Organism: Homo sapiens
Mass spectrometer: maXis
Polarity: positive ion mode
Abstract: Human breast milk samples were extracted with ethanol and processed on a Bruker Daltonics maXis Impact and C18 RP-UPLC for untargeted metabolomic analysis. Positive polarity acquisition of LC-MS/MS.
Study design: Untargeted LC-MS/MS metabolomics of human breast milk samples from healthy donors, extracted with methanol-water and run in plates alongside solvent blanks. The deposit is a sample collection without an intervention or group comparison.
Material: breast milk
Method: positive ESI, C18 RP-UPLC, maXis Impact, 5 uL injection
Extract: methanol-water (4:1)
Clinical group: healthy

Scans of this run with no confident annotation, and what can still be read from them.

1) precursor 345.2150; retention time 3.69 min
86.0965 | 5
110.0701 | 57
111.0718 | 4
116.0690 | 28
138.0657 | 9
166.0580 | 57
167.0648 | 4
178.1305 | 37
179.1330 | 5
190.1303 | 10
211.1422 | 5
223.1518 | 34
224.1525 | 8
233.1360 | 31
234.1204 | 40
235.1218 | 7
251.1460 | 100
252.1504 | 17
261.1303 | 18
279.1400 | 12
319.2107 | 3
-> By mass alone: 138.0657 C6H8N3O+, 86.0965 C5H12N+. No formula scored well. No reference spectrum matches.

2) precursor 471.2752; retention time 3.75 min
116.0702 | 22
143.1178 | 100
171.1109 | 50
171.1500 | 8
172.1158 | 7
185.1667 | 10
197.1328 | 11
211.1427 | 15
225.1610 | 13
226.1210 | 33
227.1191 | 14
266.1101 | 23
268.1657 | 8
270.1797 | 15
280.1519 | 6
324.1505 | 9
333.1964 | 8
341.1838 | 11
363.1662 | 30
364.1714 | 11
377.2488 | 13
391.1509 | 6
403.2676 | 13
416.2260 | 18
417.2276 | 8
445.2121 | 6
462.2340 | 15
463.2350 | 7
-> By mass alone: 171.1500 C9H19N2O+, 116.0702 C5H10NO2+. No formula scored well. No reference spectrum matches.

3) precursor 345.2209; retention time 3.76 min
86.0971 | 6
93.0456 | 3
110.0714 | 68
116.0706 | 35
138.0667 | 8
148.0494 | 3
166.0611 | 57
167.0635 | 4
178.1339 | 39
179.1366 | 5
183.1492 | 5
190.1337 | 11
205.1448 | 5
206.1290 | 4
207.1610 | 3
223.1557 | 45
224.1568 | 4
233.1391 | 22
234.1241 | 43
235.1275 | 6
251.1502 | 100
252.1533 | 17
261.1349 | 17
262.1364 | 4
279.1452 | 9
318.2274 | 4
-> Likely magnesium adduct ion: MgC13H34N2O5Na+. Confidence 0.51.

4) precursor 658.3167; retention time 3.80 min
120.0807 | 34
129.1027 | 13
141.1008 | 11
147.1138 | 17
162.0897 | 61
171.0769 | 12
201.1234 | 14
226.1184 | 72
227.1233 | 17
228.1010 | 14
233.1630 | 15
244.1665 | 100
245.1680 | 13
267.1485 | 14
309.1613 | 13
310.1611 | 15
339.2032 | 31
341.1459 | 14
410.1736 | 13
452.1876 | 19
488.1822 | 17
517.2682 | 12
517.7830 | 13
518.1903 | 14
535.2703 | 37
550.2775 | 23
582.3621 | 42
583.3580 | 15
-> By mass alone: 129.1027 C6H13N2O+, 120.0807 C8H10N+. Commonly read as 120.0807 (phenylalanine immonium), though other structures fit. No formula scored well. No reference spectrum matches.

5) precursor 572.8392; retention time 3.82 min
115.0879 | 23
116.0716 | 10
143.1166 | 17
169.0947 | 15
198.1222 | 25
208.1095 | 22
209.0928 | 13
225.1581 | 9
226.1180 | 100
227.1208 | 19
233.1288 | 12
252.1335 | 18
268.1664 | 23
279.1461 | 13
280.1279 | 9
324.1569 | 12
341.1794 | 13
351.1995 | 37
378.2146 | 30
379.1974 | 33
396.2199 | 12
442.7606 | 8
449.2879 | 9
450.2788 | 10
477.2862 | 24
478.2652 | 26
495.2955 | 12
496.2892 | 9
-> No formula scored well. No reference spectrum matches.

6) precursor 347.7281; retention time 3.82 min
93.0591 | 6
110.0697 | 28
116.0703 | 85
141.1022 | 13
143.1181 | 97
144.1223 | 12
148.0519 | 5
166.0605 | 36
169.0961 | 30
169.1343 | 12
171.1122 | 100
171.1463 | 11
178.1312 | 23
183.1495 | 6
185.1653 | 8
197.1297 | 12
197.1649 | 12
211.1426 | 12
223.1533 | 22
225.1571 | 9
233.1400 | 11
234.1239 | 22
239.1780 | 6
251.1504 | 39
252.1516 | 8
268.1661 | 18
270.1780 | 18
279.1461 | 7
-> By mass alone: 143.1181 C7H15N2O+, 116.0703 C5H10NO2+. No formula scored well. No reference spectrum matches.

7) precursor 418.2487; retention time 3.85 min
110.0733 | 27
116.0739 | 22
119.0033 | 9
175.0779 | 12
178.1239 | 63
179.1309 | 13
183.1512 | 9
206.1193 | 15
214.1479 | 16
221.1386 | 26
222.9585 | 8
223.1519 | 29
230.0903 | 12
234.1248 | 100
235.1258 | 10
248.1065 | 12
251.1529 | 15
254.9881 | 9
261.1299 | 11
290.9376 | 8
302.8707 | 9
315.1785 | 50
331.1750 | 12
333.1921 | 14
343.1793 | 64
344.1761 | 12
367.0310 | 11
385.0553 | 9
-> Best ion formula, uncertain: C26H32N3O2+.

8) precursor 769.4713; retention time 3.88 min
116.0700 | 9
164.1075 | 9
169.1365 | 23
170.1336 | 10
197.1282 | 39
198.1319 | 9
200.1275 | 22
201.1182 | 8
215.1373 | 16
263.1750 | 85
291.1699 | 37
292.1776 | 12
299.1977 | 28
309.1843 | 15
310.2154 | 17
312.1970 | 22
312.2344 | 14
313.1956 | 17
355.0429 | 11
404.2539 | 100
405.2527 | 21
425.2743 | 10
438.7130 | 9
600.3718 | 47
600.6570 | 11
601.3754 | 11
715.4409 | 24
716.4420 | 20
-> Neutral losses: 3 H2O to 715.4409. By mass alone: 164.1075 C10H14NO+, 116.0700 C5H10NO2+. No formula scored well. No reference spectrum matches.

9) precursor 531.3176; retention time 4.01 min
107.0509 | 3
112.1116 | 25 "C7H14N+"
116.0733 | 10
116.0938 | 3
120.0807 | 3
130.0625 | 3
136.0742 | 6
195.0743 | 3
197.2020 | 8 "C12H25N2+"
225.1963 | 100 "C13H25N2O+"
226.1144 | 4
226.1958 | 7
253.1913 | 30 "C14H25N2O2+"
279.1343 | 17 "C14H19N2O4+"
407.1781 | 3
416.2468 | 3
441.7073 | 3
472.1740 | 3
-> Best ion formula, uncertain: C28H43N4O6+. Confidence 0.84.

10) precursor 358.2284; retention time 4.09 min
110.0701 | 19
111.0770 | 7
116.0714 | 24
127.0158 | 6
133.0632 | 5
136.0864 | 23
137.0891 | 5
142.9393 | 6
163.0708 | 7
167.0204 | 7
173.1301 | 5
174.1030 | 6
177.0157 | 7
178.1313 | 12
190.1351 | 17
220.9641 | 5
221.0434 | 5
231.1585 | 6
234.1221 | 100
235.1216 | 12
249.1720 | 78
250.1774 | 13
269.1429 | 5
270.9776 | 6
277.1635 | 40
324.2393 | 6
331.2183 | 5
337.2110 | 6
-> By mass alone: 136.0864 C7H10N3+, 116.0714 C5H10NO2+. No formula scored well. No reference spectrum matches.

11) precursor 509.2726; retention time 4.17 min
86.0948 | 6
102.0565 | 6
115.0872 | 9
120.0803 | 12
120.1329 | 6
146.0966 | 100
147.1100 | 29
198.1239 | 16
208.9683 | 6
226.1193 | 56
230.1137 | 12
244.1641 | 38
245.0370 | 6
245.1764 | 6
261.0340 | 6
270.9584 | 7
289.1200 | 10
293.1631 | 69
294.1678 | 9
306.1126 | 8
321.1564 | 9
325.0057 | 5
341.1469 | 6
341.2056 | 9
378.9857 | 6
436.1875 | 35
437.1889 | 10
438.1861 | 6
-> By mass alone: 146.0966 C10H12N+, 120.0803 C8H10N+, 115.0872 C5H11N2O+. No formula scored well. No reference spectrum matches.

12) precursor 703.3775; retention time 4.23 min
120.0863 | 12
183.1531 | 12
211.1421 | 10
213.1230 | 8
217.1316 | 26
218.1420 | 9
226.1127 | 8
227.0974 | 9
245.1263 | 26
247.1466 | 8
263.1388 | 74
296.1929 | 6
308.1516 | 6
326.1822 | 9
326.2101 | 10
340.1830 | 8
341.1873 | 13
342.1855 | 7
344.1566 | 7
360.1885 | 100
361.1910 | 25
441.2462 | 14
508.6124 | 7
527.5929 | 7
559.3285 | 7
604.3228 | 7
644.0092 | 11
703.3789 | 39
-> No formula scored well. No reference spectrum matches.

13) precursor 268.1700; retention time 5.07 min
130.9988 | 6
131.0235 | 5
135.0512 | 6
155.0744 | 5
159.0672 | 100 "C10H9NO+•"
160.0730 | 18
167.0219 | 15
172.0758 | 16 "C11H10NO+ loss of C7H12"
173.0840 | 8
175.0254 | 5
182.1019 | 8
183.0681 | 5
183.0970 | 7
184.0743 | 21
186.0882 | 9
196.0753 | 12 "C13H10NO+ loss of C5H12"
198.0173 | 5
198.0925 | 21
199.0978 | 19
200.1156 | 5
203.0286 | 5
214.9288 | 5
217.0756 | 4
225.1084 | 6
254.0275 | 4
268.1716 | 17 "C18H22NO+ precursor"
-> Best ion formula, uncertain: C18H22NO+. The call may need more than this one scan. Confidence 0.66.
Ranked candidates for C18H21NO [M+H]+: 23% 2-nona-3,6-dienyl-1H-quinolin-4-one, CCC=CCC=CCCc1cc(=O)c2ccccc2[nH]1 | 77% not listed

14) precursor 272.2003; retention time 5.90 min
159.0679 | 31 "C10H9NO+•"
160.0710 | 5
172.0758 | 18 "C11H10NO+"
173.0827 | 5 "C11H11NO+•"
184.0738 | 5
185.0815 | 3
186.0905 | 3 "C12H12NO+ loss of C6H14"
270.1856 | 4
272.2005 | 100 "C18H26NO+ precursor"
-> [M+H]+ of C18H25NO; best candidate, uncertain: 2-Nonylquinolin-4(1h)-One, CCCCCCCCCc1cc(=O)c2ccccc2[nH]1. Class: Quinolines and derivatives. Confidence 0.65.
Ranked candidates for C18H25NO [M+H]+: 65% 2-Nonylquinolin-4(1h)-One, CCCCCCCCCc1cc(=O)c2ccccc2[nH]1 | 4% 3-methyl-2-octyl-1H-quinolin-4-one, CCCCCCCCc1[nH]c2ccccc2c(=O)c1C | 31% not listed

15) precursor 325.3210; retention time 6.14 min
107.0876 | 7
111.9917 | 8
121.0985 | 6
137.0942 | 6
139.0117 | 4
139.1106 | 5
148.9987 | 7
149.0783 | 6
154.9407 | 5
163.1470 | 5
190.0627 | 6
199.9246 | 5
201.0728 | 6
219.2072 | 8
229.1120 | 17
233.0693 | 5
233.1141 | 4
237.2150 | 7
240.1238 | 5
247.1240 | 7
248.1114 | 5
264.0840 | 5
265.1287 | 7
283.1381 | 10
308.2945 | 100 "C20H38NO+ loss of NH3"
309.2983 | 23
310.3008 | 5
325.3183 | 10 "C20H41N2O+ precursor"
-> Ion C20H41N2O+, likely [M+H]+ of C20H40N2O; structure open. Confidence 0.86.

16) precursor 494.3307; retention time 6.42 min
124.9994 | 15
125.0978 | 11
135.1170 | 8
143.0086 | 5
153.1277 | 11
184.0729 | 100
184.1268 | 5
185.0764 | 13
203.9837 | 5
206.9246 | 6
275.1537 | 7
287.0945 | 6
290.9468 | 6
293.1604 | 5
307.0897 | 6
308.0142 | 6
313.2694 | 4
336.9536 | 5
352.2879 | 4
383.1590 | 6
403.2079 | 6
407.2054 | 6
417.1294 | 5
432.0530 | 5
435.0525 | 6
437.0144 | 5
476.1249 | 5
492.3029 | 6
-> By mass alone: 153.1277 C10H17O+, 135.1170 C10H15+. No formula scored well. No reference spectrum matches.

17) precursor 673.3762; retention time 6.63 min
129.0573 | 1
169.0469 | 3 "C6H10NaO4+"
171.0632 | 1
211.1302 | 6 "C10H20NaO3+"
245.0346 | 2
315.1054 | 28 "C12H20NaO8+"
316.1127 | 3
333.1176 | 5 "C14H21O9+"
357.1901 | 4
381.2611 | 35 "C20H38NaO5+"
381.3261 | 1
382.2641 | 9
383.2698 | 1
409.1745 | 1
503.2472 | 13
504.2477 | 3
527.3195 | 15 "C26H48NaO9+"
528.3196 | 5
537.2203 | 1
673.3761 | 100 "C32H58NaO13+ precursor"
-> Tentatively Rha-Rha-C10-C10, CCCCCCCC(CC(=O)O)OC(=O)CC(CCCCCCC)OC1OC(C)C(O)C(O)C1OC1OC(C)C(O)C(O)C1O or a related isomer (C32H58O13, [M+Na]+). Class: Fatty Acyls. Confidence 0.66.
Ranked candidates for C32H58O13 [M+Na]+: 66% Rha-Rha-C10-C10, CCCCCCCC(CC(=O)O)OC(=O)CC(CCCCCCC)OC1OC(C)C(O)C(O)C1OC1OC(C)C(O)C(O)C1O | 6% CCCCCCCC(CC(=O)O)OC(=O)CC(CCCCCCC)OC1OC(C)C(O)C(OC2OC(C)C(O)C(O)C2O)C1O | 5% CCCCCCCC(CC(=O)O)OC(=O)CC(CCCCCCC)OC1(OC2OC(C)C(O)C(O)C2O)COC(C)C(O)C1O | 4% CCCCCC(C)C(CC(=O)O)OC(=O)CC(OC1OC(C)C(O)C(O)C1OC1OC(C)C(O)C(O)C1O)C(C)CCCCC | 19% not listed

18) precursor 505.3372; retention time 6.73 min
95.0874 | 6
97.0633 | 8
111.1056 | 7
125.1353 | 6
129.0527 | 6
129.0919 | 16 "C7H13O2+"
133.9759 | 6
135.1192 | 34
136.1168 | 6
153.1274 | 100 "C10H17O+"
154.1278 | 12
156.1030 | 6
171.1394 | 9
177.9689 | 8
183.9783 | 9
189.1493 | 11 "C10H21O3+"
227.1024 | 7
237.1402 | 6
265.0021 | 6
277.1810 | 5 "C17H25O3+"
285.1161 | 6
343.1118 | 8
372.2476 | 6
376.7325 | 6
377.0339 | 6
383.9275 | 7
421.9002 | 6
432.8578 | 7
-> Likely Rha-C10-C10, CCCCCCCC(CC(=O)O)OC(=O)CC(CCCCCCC)OC1OC(C)C(O)C(O)C1O or a close isomer (C26H48O9, [M+H]+). Class: Fatty Acyls. Confidence 0.74.
Ranked candidates for C26H48O9 [M+H]+: 34% Rha-C10-C10, CCCCCCCC(CC(=O)O)OC(=O)CC(CCCCCCC)OC1OC(C)C(O)C(O)C1O | 8% CCCCCCCCCCCC(CC(=O)OC(CCC)CC(=O)O)OC1OC(C)C(O)C(O)C1O | 3% CCCCCCCCCCCC(CC(=O)O)OC(=O)CC(CCC)OC1OC(C)C(O)C(O)C1O | 55% not listed

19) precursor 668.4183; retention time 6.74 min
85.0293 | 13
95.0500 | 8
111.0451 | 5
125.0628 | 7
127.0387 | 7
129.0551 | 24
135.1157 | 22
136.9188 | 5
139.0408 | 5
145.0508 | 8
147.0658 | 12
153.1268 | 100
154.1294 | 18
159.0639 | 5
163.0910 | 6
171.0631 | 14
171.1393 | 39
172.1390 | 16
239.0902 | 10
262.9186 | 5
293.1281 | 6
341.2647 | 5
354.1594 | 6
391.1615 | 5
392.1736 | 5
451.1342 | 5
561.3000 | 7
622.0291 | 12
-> By mass alone: 129.0551 C6H9O3+, 95.0500 C6H7O+. No formula scored well. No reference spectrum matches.
